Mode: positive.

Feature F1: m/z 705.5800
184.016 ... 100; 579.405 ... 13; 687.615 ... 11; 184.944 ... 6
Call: Best ion formula, uncertain: C39H82N2O6P+. This scan alone may not settle the call. Retention 62.7 min.

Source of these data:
Organism or sample type: Homo sapiens
Mass spectrometer: LTQ Orbitrap Velos
Preparation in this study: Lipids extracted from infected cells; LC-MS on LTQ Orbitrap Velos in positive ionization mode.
Dose: MOI 5
Treatment: icSARS-CoV delta ORF6 mutant infection
Method: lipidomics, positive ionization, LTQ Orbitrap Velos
Material: cells
Strain: 2B4
Time: 12 h post-infection
Data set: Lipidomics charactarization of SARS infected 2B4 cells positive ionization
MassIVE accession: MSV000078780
